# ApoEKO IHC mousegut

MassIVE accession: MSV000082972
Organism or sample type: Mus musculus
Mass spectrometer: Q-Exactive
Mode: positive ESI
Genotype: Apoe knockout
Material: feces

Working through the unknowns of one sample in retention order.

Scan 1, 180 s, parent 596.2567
81.0701=7% C6H9+; 85.0650=6% C5H9O+; 95.0857=7% C7H11+; 107.0858=11% C8H11+; 119.0860=5% C9H11+; 121.1016=6% C9H13+; 126.0224=100% C2H8NO3S+; 131.0860=6% C10H11+; 133.1017=7% C10H13+; 145.1017=8% C11H13+; 147.1173=7% C11H15+; 157.1014=8% C12H13+; 159.1171=15% C12H15+; 161.1326=6% C12H17+; 171.1171=6% C13H15+; 183.1176=6% C14H15+; 185.1330=10% C14H17+; 199.1489=16% C15H19+; 208.0644=26% C7H14NO4S+; 209.1330=33% C16H17+; 210.1363=6%; 211.1486=8% C16H19+; 213.1644=16% C16H21+; 223.1485=6% C17H19+; 225.1639=8% C17H21+; 227.1433=31% C16H19O+; 227.1797=14% C17H23+; 229.1591=6% C16H21O+; 241.1954=8% C18H25+; 319.2424=40% C24H31+; 320.2456=12%; 337.2529=78% C24H33O+; 338.2562=21%; 462.2678=96%; 463.2711=34%; 480.2787=7%
Identity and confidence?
[M+H]+ of C26H45NO10S2; a weak lead is 3-Sulfocholyltaurine, CC(CCC(=O)NCCS(=O)(=O)O)C1CCC2C3C(O)CC4CC(OS(=O)(=O)O)CCC4(C)C3CC(O)C12C or something close to it. Likely class: Steroids and steroid derivatives. Confidence 0.52.
Possible structures for C26H45NO10S2 [M+H]+ (probability): 3-Sulfocholyltaurine, CC(CCC(=O)NCCS(=O)(=O)O)C1CCC2C3C(O)CC4CC(OS(=O)(=O)O)CCC4(C)C3CC(O)C12C: 40%; CC(CCC(=O)NCCS(=O)(=O)O)C1CCC2C3C(OS(=O)(=O)O)CC4CC(O)CCC4(C)C3CC(O)C12C: 13%; CC(CCC(=O)NCCS(=O)(=O)O)C1CCC2C3C(OS(=O)(=O)O)C(O)C4CC(O)CCC4(C)C3CCC12C: 6%; something else: 41%

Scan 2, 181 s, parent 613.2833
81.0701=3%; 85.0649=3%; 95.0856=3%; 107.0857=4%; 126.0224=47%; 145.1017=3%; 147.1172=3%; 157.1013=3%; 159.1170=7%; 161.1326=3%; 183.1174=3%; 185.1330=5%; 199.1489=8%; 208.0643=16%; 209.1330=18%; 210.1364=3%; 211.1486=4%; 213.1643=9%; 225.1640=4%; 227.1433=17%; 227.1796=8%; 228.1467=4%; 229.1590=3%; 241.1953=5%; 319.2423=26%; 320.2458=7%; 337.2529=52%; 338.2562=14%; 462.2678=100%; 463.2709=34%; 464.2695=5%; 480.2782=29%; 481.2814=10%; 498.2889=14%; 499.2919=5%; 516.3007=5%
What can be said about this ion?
Ion formula C26H49N2O10S2+; adduct and structure open.

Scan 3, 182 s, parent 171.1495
55.0548=8% C4H7+; 67.0546=3%; 72.0447=58% C3H6NO+ (loss of C6H13N); 74.0240=6%; 83.0857=17% C6H11+ (loss of C3H8N2O); 84.0446=33% C4H6NO+ (loss of C5H13N); 84.0810=3%; 86.0966=62% C5H12N+ (loss of C4H7NO); 88.9527=17%; 89.0711=83% C3H9N2O+ (loss of C6H10); 89.9400=5%; 90.0744=3%; 95.0857=3%; 97.0077=7%; 99.0033=3%; 107.9508=10%; 109.0651=2%; 109.1015=3%; 111.0808=2%; 112.0397=2%; 112.0764=3%; 120.0239=5%; 122.0196=18%; 125.9616=11%; 126.0553=2%; 126.0920=2%; 130.0086=3%; 130.0505=40%; 130.0868=8%; 130.9669=18%; 132.0042=7%; 132.1025=12%; 148.0190=10%; 148.9774=47%; 150.0145=31%; 171.1496=100% precursor
Identity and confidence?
Ion formula C9H19N2O+; adduct and structure open. A better scan would help confirm this. Confidence 0.94.
Possible structures for C9H18N2O [M+H]+ (probability): 3-Cyclohexyl-1,1-dimethylurea, CN(C)C(=O)NC1CCCCC1: 31%; something else: 69%

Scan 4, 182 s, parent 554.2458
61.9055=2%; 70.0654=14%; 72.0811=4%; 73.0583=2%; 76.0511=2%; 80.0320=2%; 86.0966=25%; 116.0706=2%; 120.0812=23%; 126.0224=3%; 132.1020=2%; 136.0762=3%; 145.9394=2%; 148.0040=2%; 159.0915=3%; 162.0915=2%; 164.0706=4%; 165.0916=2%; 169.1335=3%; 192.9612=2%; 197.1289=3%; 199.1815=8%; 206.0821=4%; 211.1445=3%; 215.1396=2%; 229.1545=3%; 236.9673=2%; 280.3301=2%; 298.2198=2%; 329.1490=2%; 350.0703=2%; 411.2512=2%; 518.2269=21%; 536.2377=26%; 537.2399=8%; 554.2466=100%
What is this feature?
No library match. Formula candidates: C24H36N5O10+ 0.17. Fragments with one fitting formula: 165.0916 C10H13O2+, 159.0915 C10H11N2+, 136.0762 C8H10NO+, 132.1020 C6H14NO2+, 120.0812 C8H10N+, 116.0706 C5H10NO2+, 86.0966 C5H12N+, 72.0811 C4H10N+, 70.0654 C4H8N+.

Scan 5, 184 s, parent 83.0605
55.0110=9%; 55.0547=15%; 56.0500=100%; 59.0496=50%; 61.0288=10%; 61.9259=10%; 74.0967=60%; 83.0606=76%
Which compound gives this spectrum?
Tentatively Fomepizole, Cc1cn[nH]c1 (C4H6N2, [M+H]+).

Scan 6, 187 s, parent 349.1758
81.0702=6% C6H9+; 95.0857=7% C7H11+; 107.0858=8% C8H11+; 109.1015=4% C8H13+; 119.0861=5% C9H11+; 121.1017=6% C9H13+; 124.0762=9% C7H10NO+; 125.0841=7%; 126.0224=19%; 126.0919=5% C7H12NO+; 145.1020=4%; 147.0809=7% C10H11O+; 147.1173=5% C11H15+; 148.0760=8% C9H10NO+; 162.0916=5% C10H12NO+; 163.0755=5% C10H11O2+; 164.0708=46% C9H10NO2+; 166.0865=12% C9H12NO2+; 178.0870=7% C10H12NO2+; 180.1024=9% C10H14NO2+; 196.0976=17% C10H14NO3+; 224.0921=100% C11H14NO4+; 224.1287=6% C12H18NO3+; 225.0952=15%; 225.1642=4% C17H21+; 227.1433=2%; 267.1749=6%; 285.1856=11%; 289.1548=4% C16H21N2O3+ (loss of C2H4O2); 289.1802=5%; 303.1959=5%; 313.1804=4%; 315.1966=4%; 331.1913=14%; 332.1939=5%; 333.1699=4%
Identity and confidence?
Tentative composition C18H25N2O5+. A better scan would help confirm this. Confidence 0.76.

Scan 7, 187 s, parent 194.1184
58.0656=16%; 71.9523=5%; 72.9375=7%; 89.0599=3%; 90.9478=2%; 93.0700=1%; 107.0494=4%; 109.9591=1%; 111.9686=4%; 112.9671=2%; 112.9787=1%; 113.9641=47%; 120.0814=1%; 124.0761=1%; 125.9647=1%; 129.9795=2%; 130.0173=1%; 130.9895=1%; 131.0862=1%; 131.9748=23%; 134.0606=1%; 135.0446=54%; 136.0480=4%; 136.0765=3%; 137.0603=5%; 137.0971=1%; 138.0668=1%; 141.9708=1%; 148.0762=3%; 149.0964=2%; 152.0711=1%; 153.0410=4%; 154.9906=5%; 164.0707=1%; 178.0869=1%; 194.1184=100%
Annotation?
Tentatively (4-carboxyphenyl)methyl-trimethylazanium, C[N+](C)(C)Cc1ccc(C(=O)O)cc1 (C11H16NO2, [M]+).

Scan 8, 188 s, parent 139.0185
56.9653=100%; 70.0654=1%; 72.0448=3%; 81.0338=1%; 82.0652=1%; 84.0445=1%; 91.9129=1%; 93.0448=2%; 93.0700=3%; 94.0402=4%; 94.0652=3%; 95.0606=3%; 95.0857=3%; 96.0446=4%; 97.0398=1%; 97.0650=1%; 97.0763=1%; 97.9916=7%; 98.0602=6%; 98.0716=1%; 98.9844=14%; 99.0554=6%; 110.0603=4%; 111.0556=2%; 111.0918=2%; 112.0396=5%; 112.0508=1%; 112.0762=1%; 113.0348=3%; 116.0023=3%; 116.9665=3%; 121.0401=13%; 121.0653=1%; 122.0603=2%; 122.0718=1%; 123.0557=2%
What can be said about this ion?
Likely inorganic or metal-containing ion. A better scan would help confirm this. Confidence 0.71.

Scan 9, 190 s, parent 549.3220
70.0655=9% C4H8N+; 72.0811=9% C4H10N+; 85.0649=6% C5H9O+; 86.0966=54% C5H12N+; 91.9122=9%; 109.0653=5% C7H9O+; 110.0715=6%; 120.0811=24% C8H10N+; 121.1016=5% C9H13+; 126.0224=99% C2H8NO3S+; 159.1169=7% C12H15+; 197.1332=6% C15H17+; 199.1488=6% C15H19+; 206.0832=7%; 208.0644=32% C7H14NO4S+; 209.1326=6%; 227.1429=10% C16H19O+; 233.1664=6% C14H21N2O+; 253.1591=17%; 253.1951=6% C19H25+; 306.2289=5% C15H32NO5+; 307.2416=6%; 317.2266=22% C16H33N2O2S+; 335.2375=73%; 336.2403=20%; 353.2471=6%; 417.2994=9%; 460.2525=68% C26H38NO4S+ (loss of H11NO4); 461.2561=25%; 466.1807=5%; 470.3466=8%; 478.2626=100% C26H40NO5S+ (loss of H9NO3); 479.2661=28%; 480.2632=5% C22H42NO8S+ (loss of C4H7N); 496.2745=8% C26H42NO6S+ (loss of 2 H2O + NH3); 535.4459=5%
Which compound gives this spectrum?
Tentative composition C26H49N2O8S+. Likely class: Steroids and steroid derivatives. Confidence 0.72.
Possible structures for C26H45NO8S [M+NH4]+ (probability): CC(CCC(=O)NCCS(=O)(=O)O)C1CCC2C3C(O)CC4C(O)C(O)CCC4(C)C3CC(O)C12C: 7%; CC(CCC(=O)NCCS(=O)(=O)O)C1CCC2(O)C3C(O)CC4CC(O)CC(O)C4(C)C3CCC12C: 5%; something else: 88%

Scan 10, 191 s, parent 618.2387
70.0654=5% C4H8N+; 86.0966=5% C5H12N+; 120.0812=1%; 148.0043=100% C2H7NNaO3S+; 149.0077=3%; 150.0001=1%; 229.1553=1%; 337.2528=4% C24H33O+; 359.2351=3%; 360.2377=1%; 377.2458=2%; 395.2560=22%; 396.2600=6%; 413.2682=1%; 484.2498=12% C25H40O7S+•; 485.2520=5%; 502.2597=13%; 503.2646=3%; 520.2722=15% C26H43NNaO6S+ (loss of H2O4S); 521.2755=6%; 538.2814=3%
Annotation?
[M+Na]+ of C26H45NO10S2; a weak lead is 3-Sulfocholyltaurine, CC(CCC(=O)NCCS(=O)(=O)O)C1CCC2C3C(O)CC4CC(OS(=O)(=O)O)CCC4(C)C3CC(O)C12C or something close to it. Likely class: Steroids and steroid derivatives. Confidence 0.52.
Possible structures for C26H45NO10S2 [M+Na]+ (probability): 3-Sulfocholyltaurine, CC(CCC(=O)NCCS(=O)(=O)O)C1CCC2C3C(O)CC4CC(OS(=O)(=O)O)CCC4(C)C3CC(O)C12C: 14%; CC(CCC(=O)NCCS(=O)(=O)O)C1CCC2C3C(OS(=O)(=O)O)CC4CC(O)CCC4(C)C3CC(O)C12C: 9%; CC(CCC(=O)NCCS(=O)(=O)O)C1CCC2C3C(OS(=O)(=O)O)C(O)C4CC(O)CCC4(C)C3CCC12C: 7%; something else: 70%

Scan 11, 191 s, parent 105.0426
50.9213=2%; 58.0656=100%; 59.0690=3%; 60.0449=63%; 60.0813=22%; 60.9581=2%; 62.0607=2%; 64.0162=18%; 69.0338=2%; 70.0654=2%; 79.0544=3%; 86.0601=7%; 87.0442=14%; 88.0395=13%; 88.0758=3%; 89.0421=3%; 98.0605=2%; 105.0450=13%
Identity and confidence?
Tentative composition C4H6N2Na+. This ion alone may not settle the call. Some main peaks are unassigned, so the spectrum may be mixed.

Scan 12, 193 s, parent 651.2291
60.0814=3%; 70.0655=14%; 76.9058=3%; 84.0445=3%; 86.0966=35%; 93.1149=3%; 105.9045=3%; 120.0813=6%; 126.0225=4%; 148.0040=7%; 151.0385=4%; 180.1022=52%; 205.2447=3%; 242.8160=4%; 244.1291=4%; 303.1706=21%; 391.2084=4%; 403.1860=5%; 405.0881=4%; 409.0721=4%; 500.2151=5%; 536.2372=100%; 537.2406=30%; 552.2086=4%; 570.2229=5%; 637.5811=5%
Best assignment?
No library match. No confident formula. Fragments with one fitting formula: 120.0813 C8H10N+, 86.0966 C5H12N+, 70.0655 C4H8N+.

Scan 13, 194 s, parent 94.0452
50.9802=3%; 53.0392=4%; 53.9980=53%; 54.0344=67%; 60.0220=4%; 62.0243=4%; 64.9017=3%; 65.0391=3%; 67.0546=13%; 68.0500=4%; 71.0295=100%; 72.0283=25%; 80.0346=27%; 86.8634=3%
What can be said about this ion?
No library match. No confident formula.

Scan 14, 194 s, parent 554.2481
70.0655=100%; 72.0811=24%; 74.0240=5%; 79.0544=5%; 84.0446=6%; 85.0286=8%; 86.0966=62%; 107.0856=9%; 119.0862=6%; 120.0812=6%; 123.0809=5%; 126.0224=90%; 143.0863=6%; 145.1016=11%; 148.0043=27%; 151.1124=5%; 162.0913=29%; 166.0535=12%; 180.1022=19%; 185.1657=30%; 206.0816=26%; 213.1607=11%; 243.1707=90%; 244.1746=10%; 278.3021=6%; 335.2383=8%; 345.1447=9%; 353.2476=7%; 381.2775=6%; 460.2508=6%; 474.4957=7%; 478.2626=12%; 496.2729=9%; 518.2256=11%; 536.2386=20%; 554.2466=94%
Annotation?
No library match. No confident formula. Mass differences fit H2O to 536.2386. Fragments with one fitting formula: 151.1124 C10H15O+, 145.1016 C11H13+, 143.0863 C11H11+, 123.0809 C8H11O+, 120.0812 C8H10N+, 119.0862 C9H11+, 107.0856 C8H11+, 86.0966 C5H12N+, 85.0286 C4H5O2+, 84.0446 C4H6NO+, 79.0544 C6H7+, 74.0240 C2H4NO2+, 72.0811 C4H10N+, 70.0655 C4H8N+.

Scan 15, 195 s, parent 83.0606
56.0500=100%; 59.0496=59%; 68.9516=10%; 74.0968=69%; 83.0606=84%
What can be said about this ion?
Tentatively Fomepizole, Cc1cn[nH]c1 (C4H6N2, [M+H]+).

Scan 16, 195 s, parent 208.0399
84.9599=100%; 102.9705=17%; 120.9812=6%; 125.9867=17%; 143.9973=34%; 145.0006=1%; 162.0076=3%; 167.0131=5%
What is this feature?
Reads as calcium adduct ion (CaC7H10N3O2+). Confidence 0.80.
